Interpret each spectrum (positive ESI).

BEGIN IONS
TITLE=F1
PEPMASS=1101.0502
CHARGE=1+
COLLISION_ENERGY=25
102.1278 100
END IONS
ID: Tentative composition C71H138NO6+. Confidence 0.77. Observed at 18.7 min.

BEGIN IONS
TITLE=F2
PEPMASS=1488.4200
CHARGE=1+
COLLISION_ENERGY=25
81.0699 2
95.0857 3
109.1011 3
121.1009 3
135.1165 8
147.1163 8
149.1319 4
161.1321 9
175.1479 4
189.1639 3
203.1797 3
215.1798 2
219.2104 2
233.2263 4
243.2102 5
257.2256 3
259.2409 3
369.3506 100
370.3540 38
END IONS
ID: Small ions: 161.1321 C12H17+, 135.1165 C10H15+. Observed at 18.7 min.

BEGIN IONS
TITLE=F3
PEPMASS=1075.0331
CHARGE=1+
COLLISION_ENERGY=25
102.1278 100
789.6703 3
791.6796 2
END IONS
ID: Tentative composition C69H136NO6+. Confidence 0.72. Observed at 18.7 min.

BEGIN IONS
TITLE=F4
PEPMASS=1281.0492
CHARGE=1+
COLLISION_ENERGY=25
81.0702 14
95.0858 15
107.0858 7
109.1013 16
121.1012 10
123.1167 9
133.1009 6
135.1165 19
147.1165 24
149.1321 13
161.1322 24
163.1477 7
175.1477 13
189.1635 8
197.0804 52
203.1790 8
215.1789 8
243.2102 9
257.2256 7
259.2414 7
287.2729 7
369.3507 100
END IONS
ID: Small ions: 163.1477 C12H19+, 161.1322 C12H17+, 149.1321 C11H17+, 147.1165 C11H15+, 135.1165 C10H15+, 133.1009 C10H13+, 123.1167 C9H15+, 121.1012 C9H13+, 109.1013 C8H13+, 107.0858 C8H11+, 95.0858 C7H11+, 81.0702 C6H9+. Observed at 18.7 min.

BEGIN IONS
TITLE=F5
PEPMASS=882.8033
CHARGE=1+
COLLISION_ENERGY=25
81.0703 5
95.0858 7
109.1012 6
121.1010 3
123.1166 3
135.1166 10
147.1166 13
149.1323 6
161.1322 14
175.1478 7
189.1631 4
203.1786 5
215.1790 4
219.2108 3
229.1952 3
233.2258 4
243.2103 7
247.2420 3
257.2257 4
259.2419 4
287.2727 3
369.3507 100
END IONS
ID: Small ions: 161.1322 C12H17+, 149.1323 C11H17+, 147.1166 C11H15+, 135.1166 C10H15+, 109.1012 C8H13+, 95.0858 C7H11+. Observed at 18.7 min.

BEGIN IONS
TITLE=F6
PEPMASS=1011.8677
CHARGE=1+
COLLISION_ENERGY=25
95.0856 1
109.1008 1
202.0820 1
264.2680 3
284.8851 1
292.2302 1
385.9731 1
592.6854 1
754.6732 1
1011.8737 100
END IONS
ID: Ion formula C63H120KO6+; adduct and structure open. Another ion of the same compound would help confirm this. Observed at 18.7 min.

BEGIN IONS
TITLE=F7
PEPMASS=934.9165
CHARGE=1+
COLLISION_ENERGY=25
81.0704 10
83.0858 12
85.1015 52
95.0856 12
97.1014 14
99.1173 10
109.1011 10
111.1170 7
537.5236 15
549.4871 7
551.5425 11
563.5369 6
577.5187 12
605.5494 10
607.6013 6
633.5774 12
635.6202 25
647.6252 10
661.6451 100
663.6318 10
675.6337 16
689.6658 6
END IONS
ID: Small ions: 111.1170 C8H15+, 109.1011 C8H13+, 99.1173 C7H15+, 97.1014 C7H13+, 95.0856 C7H11+, 85.1015 C6H13+, 83.0858 C6H11+, 81.0704 C6H9+. Observed at 18.7 min.

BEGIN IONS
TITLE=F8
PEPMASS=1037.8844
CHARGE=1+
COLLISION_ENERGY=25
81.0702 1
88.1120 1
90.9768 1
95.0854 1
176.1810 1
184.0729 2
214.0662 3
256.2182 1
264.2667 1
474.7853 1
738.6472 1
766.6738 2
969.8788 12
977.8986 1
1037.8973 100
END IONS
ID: Ion formula C65H122KO6+; adduct and structure open. Another ion of the same compound would help confirm this. Observed at 18.7 min.

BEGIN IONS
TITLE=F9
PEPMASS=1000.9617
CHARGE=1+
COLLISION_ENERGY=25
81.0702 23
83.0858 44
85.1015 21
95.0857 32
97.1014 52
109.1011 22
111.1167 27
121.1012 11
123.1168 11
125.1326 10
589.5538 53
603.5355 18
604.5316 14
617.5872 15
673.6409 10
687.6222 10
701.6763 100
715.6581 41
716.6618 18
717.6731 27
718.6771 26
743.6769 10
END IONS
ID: Small ions: 125.1326 C9H17+, 123.1168 C9H15+, 121.1012 C9H13+, 111.1167 C8H15+, 109.1011 C8H13+, 97.1014 C7H13+, 95.0857 C7H11+, 85.1015 C6H13+, 83.0858 C6H11+, 81.0702 C6H9+. Observed at 18.7 min.

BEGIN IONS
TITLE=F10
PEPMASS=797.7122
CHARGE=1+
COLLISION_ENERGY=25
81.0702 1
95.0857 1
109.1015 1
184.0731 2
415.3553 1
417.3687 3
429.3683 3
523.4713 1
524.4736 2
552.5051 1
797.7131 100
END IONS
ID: Small ions: 109.1015 C8H13+, 95.0857 C7H11+, 81.0702 C6H9+. Observed at 18.7 min.

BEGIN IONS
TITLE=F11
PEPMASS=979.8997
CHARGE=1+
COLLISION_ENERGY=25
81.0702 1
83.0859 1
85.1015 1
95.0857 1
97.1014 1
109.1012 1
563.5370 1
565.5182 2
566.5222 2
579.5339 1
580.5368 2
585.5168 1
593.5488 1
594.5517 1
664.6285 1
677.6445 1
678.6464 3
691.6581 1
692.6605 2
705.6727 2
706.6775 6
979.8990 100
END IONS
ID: Tentative composition C63H120NaO5+. Another ion of the same compound would help confirm this. Observed at 18.8 min.

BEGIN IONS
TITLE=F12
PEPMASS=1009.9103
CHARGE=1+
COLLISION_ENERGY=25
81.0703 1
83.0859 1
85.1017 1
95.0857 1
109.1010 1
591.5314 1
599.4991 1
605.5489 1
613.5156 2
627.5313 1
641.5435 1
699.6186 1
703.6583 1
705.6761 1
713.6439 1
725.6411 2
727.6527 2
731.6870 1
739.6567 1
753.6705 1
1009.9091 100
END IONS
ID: Ion formula C64H122NaO6+; adduct and structure open. Another ion of the same compound would help confirm this. Confidence 0.96. Observed at 18.8 min.
Fragment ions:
- 81.0703 = C6H9+
- 83.0859 = C6H11+
- 85.1017 = C6H13+
- 95.0857 = C7H11+
- 109.1010 = C8H13+
- 591.5314 = C36H72NaO4+
- 613.5156 = C38H70NaO4+
- 627.5313 = C39H72NaO4+
- 705.6761 = C46H89O4+
- 725.6411 = C46H86NaO4+
- 731.6870 = C46H92NaO4+
- 739.6567 = C47H88NaO4+
- 1009.9091 = C64H122NaO6+ precursor

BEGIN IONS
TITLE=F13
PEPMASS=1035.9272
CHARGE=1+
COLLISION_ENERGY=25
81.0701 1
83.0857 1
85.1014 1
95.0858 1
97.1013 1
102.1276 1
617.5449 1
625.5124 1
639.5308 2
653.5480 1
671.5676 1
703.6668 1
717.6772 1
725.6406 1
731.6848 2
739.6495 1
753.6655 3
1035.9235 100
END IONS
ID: Ion formula C66H124NaO6+; adduct and structure open. Another ion of the same compound would help confirm this. Observed at 18.8 min.

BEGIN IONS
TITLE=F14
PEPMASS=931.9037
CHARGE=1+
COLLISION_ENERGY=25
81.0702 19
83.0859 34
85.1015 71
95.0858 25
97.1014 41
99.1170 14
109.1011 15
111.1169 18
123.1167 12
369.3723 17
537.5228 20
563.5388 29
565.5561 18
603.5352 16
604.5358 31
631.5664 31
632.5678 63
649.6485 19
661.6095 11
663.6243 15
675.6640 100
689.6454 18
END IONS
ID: Tentative composition C61H119O5+. Confidence 0.51. Observed at 18.8 min.
Fragment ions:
- 81.0702 = C6H9+
- 83.0859 = C6H11+
- 85.1015 = C6H13+
- 95.0858 = C7H11+
- 97.1014 = C7H13+
- 99.1170 = C7H15+
- 109.1011 = C8H13+
- 111.1169 = C8H15+
- 123.1167 = C9H15+
- 369.3723 = C24H49O2+
- 537.5228 = C35H69O3+
- 563.5388 = C37H71O3+
- 565.5561 = C37H73O3+
- 649.6485 = C43H85O3+
- 675.6640 = C45H87O3+
- 689.6454 = C45H85O4+

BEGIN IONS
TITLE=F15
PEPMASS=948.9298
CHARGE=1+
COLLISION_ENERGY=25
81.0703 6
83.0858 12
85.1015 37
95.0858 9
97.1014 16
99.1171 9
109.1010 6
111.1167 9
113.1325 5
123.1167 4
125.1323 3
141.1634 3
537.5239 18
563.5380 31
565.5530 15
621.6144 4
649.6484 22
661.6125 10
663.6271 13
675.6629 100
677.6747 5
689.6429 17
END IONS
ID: Ion formula C61H122NO5+; adduct and structure open. Observed at 18.8 min.

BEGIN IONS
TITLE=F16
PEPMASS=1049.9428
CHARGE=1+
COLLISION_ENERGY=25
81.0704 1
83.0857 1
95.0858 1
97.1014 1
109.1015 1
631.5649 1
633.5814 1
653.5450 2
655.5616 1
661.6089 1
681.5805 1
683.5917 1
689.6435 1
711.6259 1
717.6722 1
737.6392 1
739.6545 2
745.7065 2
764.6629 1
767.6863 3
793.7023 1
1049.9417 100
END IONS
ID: Ion formula C67H126NaO6+; adduct and structure open. Another ion of the same compound would help confirm this. Confidence 0.90. Observed at 18.8 min.
Fragment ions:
- 81.0704 = C6H9+
- 83.0857 = C6H11+
- 95.0858 = C7H11+
- 97.1014 = C7H13+
- 109.1015 = C8H13+
- 661.6089 = C41H82NaO4+
- 681.5805 = C43H78NaO4+
- 711.6259 = C45H84NaO4+
- 717.6722 = C45H90NaO4+
- 793.7023 = C51H94NaO4+
- 1049.9417 = C67H126NaO6+ precursor

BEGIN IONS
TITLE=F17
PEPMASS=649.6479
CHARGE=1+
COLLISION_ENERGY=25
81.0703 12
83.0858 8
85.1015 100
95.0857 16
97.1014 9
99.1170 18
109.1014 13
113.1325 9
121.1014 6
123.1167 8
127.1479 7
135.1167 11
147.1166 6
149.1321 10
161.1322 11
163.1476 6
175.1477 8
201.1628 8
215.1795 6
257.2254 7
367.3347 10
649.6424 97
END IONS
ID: Candidate ion formulas, none certain: C43H85O3+ (score 0.90, explains 84%). The first would be C43H84O3 as [M+H]+. Under C43H85O3+: fragments: 215.1795 C16H23+, 175.1477 C13H19+, 163.1476 C12H19+, 161.1322 C12H17+, 149.1321 C11H17+, 147.1166 C11H15+, 135.1167 C10H15+, 127.1479 C9H19+, 123.1167 C9H15+, 121.1014 C9H13+, 113.1325 C8H17+, 109.1014 C8H13+, 99.1170 C7H15+, 97.1014 C7H13+, 95.0857 C7H11+, 85.1015 C6H13+, 83.0858 C6H11+, 81.0703 C6H9+. Observed at 18.8 min.

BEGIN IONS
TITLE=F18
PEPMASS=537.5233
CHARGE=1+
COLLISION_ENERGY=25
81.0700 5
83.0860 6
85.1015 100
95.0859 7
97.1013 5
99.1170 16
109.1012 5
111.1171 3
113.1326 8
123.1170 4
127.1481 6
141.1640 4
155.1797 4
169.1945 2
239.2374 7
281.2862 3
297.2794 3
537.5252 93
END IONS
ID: Candidate ion formulas, none certain: C35H69O3+ (score 0.90, explains 88%). The first would be C35H68O3 as [M+H]+. Under C35H69O3+: fragments: 239.2374 C16H31O+, 155.1797 C11H23+, 141.1640 C10H21+, 127.1481 C9H19+, 113.1326 C8H17+, 109.1012 C8H13+, 99.1170 C7H15+, 97.1013 C7H13+, 95.0859 C7H11+, 85.1015 C6H13+, 83.0860 C6H11+, 81.0700 C6H9+. Observed at 18.8 min.

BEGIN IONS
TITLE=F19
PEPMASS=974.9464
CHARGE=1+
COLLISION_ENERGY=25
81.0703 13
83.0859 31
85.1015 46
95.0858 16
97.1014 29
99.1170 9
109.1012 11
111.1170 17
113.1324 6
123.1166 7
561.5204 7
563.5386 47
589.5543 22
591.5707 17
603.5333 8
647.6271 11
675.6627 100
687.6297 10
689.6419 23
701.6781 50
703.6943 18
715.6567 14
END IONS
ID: Tentative composition C63H124NO5+. Confidence 0.77. Observed at 18.8 min.
Fragment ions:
- 81.0703 = C6H9+
- 83.0859 = C6H11+
- 85.1015 = C6H13+
- 95.0858 = C7H11+
- 97.1014 = C7H13+
- 99.1170 = C7H15+
- 109.1012 = C8H13+
- 111.1170 = C8H15+
- 113.1324 = C8H17+
- 123.1166 = C9H15+
- 563.5386 = C37H71O3+
- 589.5543 = C39H73O3+
- 591.5707 = C39H75O3+
- 703.6943 = C47H91O3+

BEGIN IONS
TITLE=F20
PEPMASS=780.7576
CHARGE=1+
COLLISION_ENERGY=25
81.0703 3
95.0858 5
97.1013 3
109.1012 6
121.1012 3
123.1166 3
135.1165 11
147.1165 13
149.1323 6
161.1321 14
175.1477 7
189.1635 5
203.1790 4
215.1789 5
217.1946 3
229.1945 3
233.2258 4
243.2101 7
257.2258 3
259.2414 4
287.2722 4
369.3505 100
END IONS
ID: Probably CE 26:1, C53H94O2, as [M+NH4]+. Confidence 0.72. Observed at 18.8 min.
Fragment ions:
- 95.0858 = C7H11+
- 109.1012 = C8H13+
- 135.1165 = C10H15+
- 147.1165 = C11H15+
- 149.1323 = C11H17+
- 161.1321 = C12H17+
- 175.1477 = C13H19+
- 189.1635 = C14H21+
- 215.1789 = C16H23+
- 243.2101 = C18H27+
- 369.3505 = C27H45+

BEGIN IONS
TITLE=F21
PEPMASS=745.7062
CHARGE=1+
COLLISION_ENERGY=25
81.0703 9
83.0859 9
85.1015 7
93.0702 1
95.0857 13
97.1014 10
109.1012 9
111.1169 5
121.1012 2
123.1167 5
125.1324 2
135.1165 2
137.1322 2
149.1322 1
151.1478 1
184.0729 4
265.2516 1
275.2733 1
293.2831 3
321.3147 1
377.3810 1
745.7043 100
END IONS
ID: Tentative composition C49H93O4+. Confidence 0.56. Observed at 18.8 min.
Fragment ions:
- 81.0703 = C6H9+
- 83.0859 = C6H11+
- 85.1015 = C6H13+
- 93.0702 = C7H9+
- 95.0857 = C7H11+
- 97.1014 = C7H13+
- 109.1012 = C8H13+
- 111.1169 = C8H15+
- 121.1012 = C9H13+
- 123.1167 = C9H15+
- 125.1324 = C9H17+
- 135.1165 = C10H15+
- 137.1322 = C10H17+
- 149.1322 = C11H17+
- 151.1478 = C11H19+
- 184.0729 = C9H12O4+•
- 275.2733 = C20H35+
- 293.2831 = C20H37O+
- 321.3147 = C22H41O+
- 745.7043 = C49H93O4+ precursor

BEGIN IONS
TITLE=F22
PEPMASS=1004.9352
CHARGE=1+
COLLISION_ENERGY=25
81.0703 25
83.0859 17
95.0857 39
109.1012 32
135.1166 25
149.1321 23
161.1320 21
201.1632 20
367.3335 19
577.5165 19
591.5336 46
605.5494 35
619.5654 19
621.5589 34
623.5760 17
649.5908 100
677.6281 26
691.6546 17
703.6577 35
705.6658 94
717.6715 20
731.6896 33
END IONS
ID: Small ions: 149.1321 C11H17+, 135.1166 C10H15+, 109.1012 C8H13+, 95.0857 C7H11+, 83.0859 C6H11+, 81.0703 C6H9+. Observed at 18.8 min.

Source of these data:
Sample origin: Homo sapiens
MS platform: ABI Sciex 6600 TripleTOF
Genotype: wild type
Strain: PLC/PRF/5 (PLC) hepatocellular carcinoma cell line
Material: Cultured cells
Sample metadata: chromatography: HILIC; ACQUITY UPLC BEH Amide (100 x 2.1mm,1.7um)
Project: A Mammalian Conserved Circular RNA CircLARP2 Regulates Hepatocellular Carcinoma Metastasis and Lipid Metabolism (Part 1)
